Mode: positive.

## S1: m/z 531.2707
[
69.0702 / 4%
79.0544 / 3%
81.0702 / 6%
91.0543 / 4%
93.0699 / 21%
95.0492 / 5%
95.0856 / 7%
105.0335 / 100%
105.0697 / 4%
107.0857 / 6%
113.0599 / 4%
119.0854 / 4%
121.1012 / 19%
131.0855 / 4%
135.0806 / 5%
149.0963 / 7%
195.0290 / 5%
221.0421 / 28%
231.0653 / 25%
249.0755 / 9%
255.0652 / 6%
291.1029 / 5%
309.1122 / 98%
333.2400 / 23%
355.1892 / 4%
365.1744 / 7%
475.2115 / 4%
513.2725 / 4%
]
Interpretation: Small ions: 149.0963 C10H13O+, 135.0806 C9H11O+, 107.0857 C8H11+, 95.0856 C7H11+, 93.0699 C7H9+, 81.0702 C6H9+. tR 339 s.

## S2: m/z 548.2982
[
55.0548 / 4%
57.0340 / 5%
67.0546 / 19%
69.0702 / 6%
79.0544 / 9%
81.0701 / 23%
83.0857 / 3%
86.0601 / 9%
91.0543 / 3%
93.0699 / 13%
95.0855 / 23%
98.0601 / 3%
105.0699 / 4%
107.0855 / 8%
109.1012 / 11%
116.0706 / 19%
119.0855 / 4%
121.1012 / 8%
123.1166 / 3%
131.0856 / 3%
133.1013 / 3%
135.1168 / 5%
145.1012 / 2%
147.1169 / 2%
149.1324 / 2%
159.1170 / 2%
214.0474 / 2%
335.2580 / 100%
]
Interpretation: Candidate ion formulas, none certain: C26H47NO9P+ 0.79. Top candidate: [M+H]+ of C26H46NO9P. Assuming C26H47NO9P+: main product ions: 335.2580 C21H35O3+, 135.1168 C10H15+, 119.0855 C9H11+, 116.0706 C5H10NO2+, 109.1012 C8H13+, 107.0855 C8H11+, 95.0855 C7H11+, 93.0699 C7H9+, 86.0601 C4H8NO+, 81.0701 C6H9+, 79.0544 C6H7+, 69.0702 C5H9+, 67.0546 C5H7+, 57.0340 C3H5O+, 55.0548 C4H7+. tR 336 s.

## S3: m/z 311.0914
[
105.0335 / 7% C7H5O+
111.0441 / 11% C6H7O2+
121.0649 / 1%
123.0438 / 1%
137.0597 / 6% C8H9O2+
163.0390 / 4% C9H7O3+
165.0548 / 3%
177.0183 / 2%
189.0543 / 2%
190.9973 / 2%
191.0338 / 4% C10H7O4+
195.0289 / 3%
205.0495 / 5% C11H9O4+
209.0081 / 4%
233.0446 / 100% C12H9O5+ (loss of C6H6)
251.0551 / 68%
255.0652 / 3%
311.0914 / 80% C18H15O5+ (precursor)
]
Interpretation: Ion C18H15O5+, likely [M+H]+ of C18H14O5; structure open. Estimated probability 0.81. tR 321 s.

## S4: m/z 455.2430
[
81.0701 / 74% C6H9+
93.0700 / 48% C7H9+
95.0856 / 100% C7H11+
105.0699 / 52% C8H9+
107.0855 / 69% C8H11+
109.1012 / 83% C8H13+
111.0804 / 32% C7H11O+
119.0855 / 79% C9H11+
121.1012 / 80%
125.0233 / 42% C6H5O3+
133.1011 / 67% C10H13+
135.1167 / 58% C10H15+
145.1012 / 59% C11H13+
147.1168 / 75% C11H15+
149.1325 / 51% C11H17+
159.1170 / 66% C12H15+
161.1326 / 48% C12H17+
167.0340 / 36% C8H7O4+
173.1325 / 45% C13H17+
175.1482 / 41% C13H19+
185.0444 / 79% C8H9O5+
187.1480 / 51% C14H19+
189.1638 / 54% C14H21+
197.1324 / 32% C15H17+
201.1636 / 34% C15H21+
203.1795 / 43% C15H23+
215.1432 / 37% C15H19O+
455.2444 / 71% C27H35O6+ (precursor)
]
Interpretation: Ion formula probably C27H35O6+. This scan alone may not settle the call. Estimated probability 0.84. tR 308 s.

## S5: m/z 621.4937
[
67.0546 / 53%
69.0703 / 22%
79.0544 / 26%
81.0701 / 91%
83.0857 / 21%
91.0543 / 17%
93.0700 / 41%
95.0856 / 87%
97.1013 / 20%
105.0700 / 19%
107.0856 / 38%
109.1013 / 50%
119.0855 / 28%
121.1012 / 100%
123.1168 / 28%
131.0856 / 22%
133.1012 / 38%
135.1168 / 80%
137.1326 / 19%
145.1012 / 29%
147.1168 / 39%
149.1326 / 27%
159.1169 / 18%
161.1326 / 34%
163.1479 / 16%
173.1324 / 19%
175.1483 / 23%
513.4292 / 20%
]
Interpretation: Candidate ion formulas, none certain: C34H69O9+ 0.85. Top candidate: [M+H]+ of C34H68O9. Assuming C34H69O9+: assigned ions: 175.1483 C13H19+, 173.1324 C13H17+, 163.1479 C12H19+, 161.1326 C12H17+, 159.1169 C12H15+, 149.1326 C11H17+, 147.1168 C11H15+, 145.1012 C11H13+, 137.1326 C10H17+, 135.1168 C10H15+, 133.1012 C10H13+, 131.0856 C10H11+, 123.1168 C9H15+, 119.0855 C9H11+, 109.1013 C8H13+, 107.0856 C8H11+, 105.0700 C8H9+, 97.1013 C7H13+, 95.0856 C7H11+, 93.0700 C7H9+, 91.0543 C7H7+, 83.0857 C6H11+, 81.0701 C6H9+, 79.0544 C6H7+, 69.0703 C5H9+, 67.0546 C5H7+. tR 295 s.

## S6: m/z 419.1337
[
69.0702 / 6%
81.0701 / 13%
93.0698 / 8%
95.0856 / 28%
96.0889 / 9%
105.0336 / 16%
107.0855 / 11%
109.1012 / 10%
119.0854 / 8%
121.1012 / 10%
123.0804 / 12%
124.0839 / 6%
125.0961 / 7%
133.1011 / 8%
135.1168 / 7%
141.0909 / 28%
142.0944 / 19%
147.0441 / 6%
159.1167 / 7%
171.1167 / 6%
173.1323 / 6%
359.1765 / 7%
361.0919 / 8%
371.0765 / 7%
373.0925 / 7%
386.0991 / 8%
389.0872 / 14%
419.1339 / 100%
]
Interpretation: Neutral losses: C2H6O to 373.0925. Small ions: 173.1323 C13H17+, 171.1167 C13H15+, 159.1167 C12H15+, 141.0909 C8H13O2+, 135.1168 C10H15+, 133.1011 C10H13+, 125.0961 C8H13O+, 123.0804 C8H11O+, 119.0854 C9H11+, 109.1012 C8H13+, 107.0855 C8H11+, 95.0856 C7H11+, 93.0698 C7H9+, 81.0701 C6H9+, 69.0702 C5H9+. tR 342 s.

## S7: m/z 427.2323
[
67.0546 / 25% C5H7+
69.0702 / 14% C5H9+
79.0545 / 13% C6H7+
81.0701 / 40% C6H9+
83.0857 / 16% C6H11+
93.0699 / 28% C7H9+
95.0492 / 13% C6H7O+
95.0856 / 22% C7H11+
105.0699 / 13% C8H9+
107.0856 / 24% C8H11+
109.1012 / 27% C8H13+
121.1012 / 15%
123.1168 / 59% C9H15+
133.1012 / 35% C10H13+
135.1168 / 12% C10H15+
151.1118 / 33% C10H15O+
153.0910 / 100% C9H13O2+
169.0860 / 14% C9H13O3+
187.1329 / 44% C10H19O3+
193.0860 / 29% C11H13O3+
195.1016 / 21% C11H15O3+
221.0810 / 27% C12H13O4+
239.0914 / 30% C12H15O5+
257.1021 / 18% C12H17O6+
277.2163 / 25% C18H29O2+
293.2472 / 16% C19H33O2+
319.2269 / 20% C20H31O3+
363.2166 / 27% C21H31O5+ (loss of CH2O2 + H2O)
]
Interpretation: Ion formula probably C22H35O8+. Estimated probability 0.79. tR 332 s.

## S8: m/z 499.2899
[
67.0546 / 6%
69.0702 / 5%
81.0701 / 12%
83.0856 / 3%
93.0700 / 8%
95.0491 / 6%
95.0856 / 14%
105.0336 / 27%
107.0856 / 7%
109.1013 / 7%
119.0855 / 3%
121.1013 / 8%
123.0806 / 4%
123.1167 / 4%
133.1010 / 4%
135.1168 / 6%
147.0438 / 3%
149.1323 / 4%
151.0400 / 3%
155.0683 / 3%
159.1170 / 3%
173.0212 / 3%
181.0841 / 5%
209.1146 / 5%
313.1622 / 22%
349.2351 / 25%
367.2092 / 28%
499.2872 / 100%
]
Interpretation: Small ions: 159.1170 C12H15+, 149.1323 C11H17+, 135.1168 C10H15+, 133.1010 C10H13+, 123.1167 C9H15+, 123.0806 C8H11O+, 119.0855 C9H11+, 109.1013 C8H13+, 107.0856 C8H11+, 95.0856 C7H11+, 95.0491 C6H7O+, 93.0700 C7H9+, 83.0856 C6H11+, 81.0701 C6H9+, 69.0702 C5H9+, 67.0546 C5H7+. tR 309 s.

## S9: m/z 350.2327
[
55.0548 / 2%
67.0546 / 3%
69.0702 / 2%
79.0544 / 2%
81.0701 / 3%
83.0493 / 2%
83.0857 / 2%
93.0699 / 3%
95.0855 / 3%
97.1012 / 1%
107.0855 / 2%
109.1012 / 1%
112.0393 / 2%
121.1011 / 2%
124.0393 / 100% C6H6NO2+
135.1167 / 1%
140.0342 / 4%
150.0551 / 2%
168.0655 / 2%
205.0761 / 2%
233.0708 / 4%
251.0814 / 11%
279.0764 / 9%
350.2328 / 94% C20H32NO4+ (precursor)
]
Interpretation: Ion formula probably C20H32NO4+. Estimated probability 0.88. tR 297 s.
Chance of each structure for C20H31NO4 [M+H]+: CC1=CC(=O)N(CCC(C)(C)OOC23CC(CCC2C)C3(C)C)C1=O: 8%; CC1=CC(=O)N(CCC(C)(C)OOC2(C)CCC3CC2C3(C)C)C1=O: 5%; not listed: 87%

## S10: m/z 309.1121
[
67.0546 / 5% C5H7+
69.0702 / 8% C5H9+
81.0700 / 15% C6H9+
83.0857 / 5%
93.0699 / 7% C7H9+
95.0492 / 5% C6H7O+
95.0855 / 15% C7H11+
105.0335 / 28% C7H5O+
105.0699 / 5% C8H9+
107.0854 / 9% C8H11+
109.0647 / 6% C7H9O+
109.1012 / 9%
117.0699 / 8% C9H9+
119.0855 / 6% C9H11+
121.1012 / 7%
133.1010 / 5%
135.0804 / 41% C9H11O+
163.0753 / 7% C10H11O2+
185.0446 / 10%
189.0182 / 22%
189.0545 / 15% C11H9O3+
207.0287 / 29%
213.0546 / 14% C13H9O3+ (loss of C6H8O)
231.0652 / 99% C13H11O4+ (loss of C6H6)
249.0758 / 100%
249.1470 / 11%
291.1013 / 10% C19H15O3+ (loss of H2O)
309.1122 / 94% C19H17O4+ (precursor)
]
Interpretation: Ion C19H17O4+, likely [M+H]+ of C19H16O4; structure open. Estimated probability 0.95. tR 336 s.

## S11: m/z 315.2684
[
67.0546 / 13% C5H7+
69.0702 / 17% C5H9+
81.0700 / 33% C6H9+
85.0649 / 47% C5H9O+
93.0699 / 23% C7H9+
95.0855 / 58% C7H11+
105.0699 / 18% C8H9+
107.0855 / 28% C8H11+
109.1012 / 28% C8H13+
119.0856 / 25% C9H11+
121.1011 / 26%
123.1168 / 13% C9H15+
133.1011 / 19% C10H13+
135.1167 / 22% C10H15+
145.1012 / 24% C11H13+
147.1168 / 23% C11H15+
149.1325 / 19% C11H17+
159.1168 / 34% C12H15+
161.1325 / 21% C12H17+
173.1325 / 23% C13H17+
175.1481 / 13% C13H19+
187.1480 / 21% C14H19+
189.1637 / 14% C14H21+
201.1636 / 20% C15H21+
215.1795 / 37% C16H23+
297.2574 / 14% C22H33+ (loss of H2O)
300.0628 / 69%
315.2678 / 100% C22H35O+ (precursor)
]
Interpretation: Ion formula C22H35O+; adduct and structure open. Class: Steroids and steroid derivatives. Estimated probability 1.00. tR 324 s.
Chance of each structure: Ganaxolone, CC(=O)C1CCC2C3CCC4CC(C)(O)CCC4(C)C3CCC12C as [M+H-H2O]+: 22%; CC(=O)C1CCC2C3CC=C4CC(C)CCC4(C)C3CCC12C as [M+H]+: 19%; CC(=O)C1CCC2C1(C)CCC1C3(C)CCC(O)CC3CCC12C as [M+H-H2O]+: 7%; CC=C1CCC2C3CCC4CC(C)(O)CCC4(C)C3CC(O)C12C as [M+H-H2O]+: 7%; CC(CO)C1CCC2C3CC=C4CC(O)CCC4(C)C3CCC12C as [M+H-H2O]+: 7%; not listed: 38%

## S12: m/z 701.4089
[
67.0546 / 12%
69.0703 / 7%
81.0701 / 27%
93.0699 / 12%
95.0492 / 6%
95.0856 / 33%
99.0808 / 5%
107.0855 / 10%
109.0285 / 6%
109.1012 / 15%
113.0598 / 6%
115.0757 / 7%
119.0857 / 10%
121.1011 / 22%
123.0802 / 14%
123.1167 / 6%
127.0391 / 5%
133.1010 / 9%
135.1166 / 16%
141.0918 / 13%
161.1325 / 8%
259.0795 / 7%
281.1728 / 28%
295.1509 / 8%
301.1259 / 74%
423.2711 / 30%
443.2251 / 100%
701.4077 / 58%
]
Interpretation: Small ions: 161.1325 C12H17+, 135.1166 C10H15+, 133.1010 C10H13+, 127.0391 C6H7O3+, 123.1167 C9H15+, 123.0802 C8H11O+, 119.0857 C9H11+, 115.0757 C6H11O2+, 113.0598 C6H9O2+, 109.1012 C8H13+, 109.0285 C6H5O2+, 107.0855 C8H11+, 99.0808 C6H11O+, 95.0856 C7H11+, 95.0492 C6H7O+, 93.0699 C7H9+, 81.0701 C6H9+, 69.0703 C5H9+, 67.0546 C5H7+. Candidate ion formulas, none certain: C34H62NaO13+ 0.20. tR 326 s.

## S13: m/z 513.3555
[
67.0545 / 3% C5H7+
71.0493 / 3% C4H7O+
81.0700 / 8% C6H9+
93.0696 / 3% C7H9+
95.0492 / 3% C6H7O+
95.0856 / 8% C7H11+
105.0337 / 5% C7H5O+
105.0699 / 3% C8H9+
107.0855 / 4% C8H11+
109.1012 / 4% C8H13+
113.0596 / 9% C6H9O2+
119.0858 / 3% C9H11+
121.1009 / 5%
125.0961 / 4% C8H13O+
133.1010 / 3% C10H13+
135.1167 / 4% C10H15+
147.1167 / 3% C11H15+
161.1326 / 2% C12H17+
206.1275 / 2%
223.0575 / 11% C9H12NaO5+
241.1047 / 8% C10H18NaO5+
295.1518 / 9% C14H24NaO5+
313.2139 / 4% C19H30NaO2+
329.2098 / 4%
383.2037 / 4%
453.2425 / 3%
495.3418 / 2%
513.3547 / 100% C30H50NaO5+ (precursor)
]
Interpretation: Ion formula probably C30H50NaO5+. Estimated probability 0.66. tR 337 s.

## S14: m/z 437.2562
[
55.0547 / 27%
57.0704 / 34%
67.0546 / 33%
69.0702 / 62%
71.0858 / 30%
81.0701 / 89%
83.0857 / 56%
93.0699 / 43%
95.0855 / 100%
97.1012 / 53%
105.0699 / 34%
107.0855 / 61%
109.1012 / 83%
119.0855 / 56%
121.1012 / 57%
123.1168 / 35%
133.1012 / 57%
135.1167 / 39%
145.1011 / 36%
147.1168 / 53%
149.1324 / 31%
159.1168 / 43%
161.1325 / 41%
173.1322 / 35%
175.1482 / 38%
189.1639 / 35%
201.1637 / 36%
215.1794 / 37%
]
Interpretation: Small ions: 173.1322 C13H17+, 161.1325 C12H17+, 159.1168 C12H15+, 149.1324 C11H17+, 147.1168 C11H15+, 145.1011 C11H13+, 135.1167 C10H15+, 133.1012 C10H13+, 123.1168 C9H15+, 119.0855 C9H11+, 109.1012 C8H13+, 107.0855 C8H11+, 105.0699 C8H9+, 97.1012 C7H13+, 95.0855 C7H11+, 93.0699 C7H9+, 83.0857 C6H11+, 81.0701 C6H9+, 71.0858 C5H11+, 69.0702 C5H9+, 67.0546 C5H7+, 57.0704 C4H9+, 55.0547 C4H7+. Candidate ion formulas, none certain: C28H34N2NaO+ 0.08. tR 309 s.

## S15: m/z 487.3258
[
55.0546 / 8% C4H7+
67.0547 / 13% C5H7+
69.0702 / 8% C5H9+
71.0495 / 42% C4H7O+
81.0700 / 16% C6H9+
85.0649 / 10% C5H9O+
95.0492 / 28% C6H7O+
95.0855 / 21% C7H11+
97.1012 / 9% C7H13+
105.0335 / 10% C7H5O+
107.0856 / 17% C8H11+
109.1012 / 12% C8H13+
113.0597 / 97% C6H9O2+
119.0856 / 10% C9H11+
121.1010 / 13%
123.0805 / 8% C8H11O+
123.1170 / 9% C9H15+
125.0961 / 59% C8H13O+
127.0754 / 8% C7H11O2+
133.1012 / 11% C10H13+
135.1166 / 10% C10H15+
143.1067 / 34% C8H15O2+
145.1014 / 8% C11H13+
147.1167 / 9% C11H15+
159.1165 / 8% C12H15+
161.1326 / 11% C12H17+
255.1591 / 100% C14H23O4+
469.3335 / 9%
]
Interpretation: Ion formula probably C26H47O8+. Estimated probability 0.53. tR 340 s.

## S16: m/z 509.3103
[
55.0184 / 12% C3H3O+
55.0548 / 5% C4H7+
67.0546 / 8% C5H7+
69.0703 / 4%
71.0495 / 50% C4H7O+
73.0287 / 6% C3H5O2+
81.0701 / 7% C6H9+
93.0700 / 5% C7H9+
95.0492 / 21% C6H7O+
95.0856 / 8% C7H11+
97.1014 / 5% C7H13+
105.0336 / 7% C7H5O+
107.0855 / 5% C8H11+
109.1013 / 5% C8H13+
113.0597 / 100% C6H9O2+
119.0856 / 3%
121.1012 / 5%
123.1167 / 4%
125.0961 / 56% C8H13O+
131.0703 / 4%
133.1013 / 5% C10H13+
135.1166 / 4% C10H15+
143.1067 / 35% C8H15O2+
159.1168 / 6% C12H15+
173.1327 / 3%
199.0599 / 4%
255.1591 / 100% C14H23O4+
473.2885 / 3%
]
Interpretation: Ion formula probably C28H45O8+. Estimated probability 0.55. tR 339 s.

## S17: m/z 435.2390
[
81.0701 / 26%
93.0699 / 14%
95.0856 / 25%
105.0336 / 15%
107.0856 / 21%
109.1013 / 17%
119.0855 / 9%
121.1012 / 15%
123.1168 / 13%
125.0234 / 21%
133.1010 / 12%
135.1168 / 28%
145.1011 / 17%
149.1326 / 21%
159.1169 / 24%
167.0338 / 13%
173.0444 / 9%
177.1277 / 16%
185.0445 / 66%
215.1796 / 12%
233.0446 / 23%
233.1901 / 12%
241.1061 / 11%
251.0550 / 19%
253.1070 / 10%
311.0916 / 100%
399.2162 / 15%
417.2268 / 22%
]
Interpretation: Small ions: 173.0444 C7H9O5+, 159.1169 C12H15+, 149.1326 C11H17+, 145.1011 C11H13+, 135.1168 C10H15+, 133.1010 C10H13+, 125.0234 C6H5O3+, 123.1168 C9H15+, 119.0855 C9H11+, 109.1013 C8H13+, 107.0856 C8H11+, 95.0856 C7H11+, 93.0699 C7H9+, 81.0701 C6H9+. tR 330 s.

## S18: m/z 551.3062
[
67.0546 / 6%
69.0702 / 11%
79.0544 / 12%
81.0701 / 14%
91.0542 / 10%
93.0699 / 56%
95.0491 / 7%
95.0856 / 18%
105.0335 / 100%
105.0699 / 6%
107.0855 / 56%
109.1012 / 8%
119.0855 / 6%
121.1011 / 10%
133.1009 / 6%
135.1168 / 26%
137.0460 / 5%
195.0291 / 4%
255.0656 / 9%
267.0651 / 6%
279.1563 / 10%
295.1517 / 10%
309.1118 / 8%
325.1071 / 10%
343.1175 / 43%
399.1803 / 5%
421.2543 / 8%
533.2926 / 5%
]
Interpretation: Small ions: 137.0460 C5H5N4O+, 135.1168 C10H15+, 133.1009 C10H13+, 119.0855 C9H11+, 109.1012 C8H13+, 107.0855 C8H11+, 105.0699 C8H9+, 95.0856 C7H11+, 95.0491 C6H7O+, 93.0699 C7H9+, 91.0542 C7H7+, 81.0701 C6H9+, 79.0544 C6H7+, 69.0702 C5H9+, 67.0546 C5H7+. tR 341 s.

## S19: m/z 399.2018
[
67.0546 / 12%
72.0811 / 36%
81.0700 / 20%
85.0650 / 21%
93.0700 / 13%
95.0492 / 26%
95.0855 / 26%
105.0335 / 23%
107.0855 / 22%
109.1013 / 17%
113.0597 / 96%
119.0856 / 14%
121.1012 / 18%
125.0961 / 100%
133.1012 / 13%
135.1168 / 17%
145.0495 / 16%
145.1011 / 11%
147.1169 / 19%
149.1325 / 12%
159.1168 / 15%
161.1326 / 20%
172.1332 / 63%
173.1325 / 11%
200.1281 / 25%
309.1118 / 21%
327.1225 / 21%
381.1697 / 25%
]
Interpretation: Small ions: 173.1325 C13H17+, 172.1332 C9H18NO2+, 161.1326 C12H17+, 159.1168 C12H15+, 149.1325 C11H17+, 147.1169 C11H15+, 145.1011 C11H13+, 145.0495 C6H9O4+, 135.1168 C10H15+, 133.1012 C10H13+, 125.0961 C8H13O+, 119.0856 C9H11+, 113.0597 C6H9O2+, 109.1013 C8H13+, 107.0855 C8H11+, 95.0855 C7H11+, 95.0492 C6H7O+, 93.0700 C7H9+, 85.0650 C5H9O+, 81.0700 C6H9+, 72.0811 C4H10N+, 67.0546 C5H7+. tR 318 s.

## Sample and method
Source given for the study: environmental samples
MS platform: Q Exactive
This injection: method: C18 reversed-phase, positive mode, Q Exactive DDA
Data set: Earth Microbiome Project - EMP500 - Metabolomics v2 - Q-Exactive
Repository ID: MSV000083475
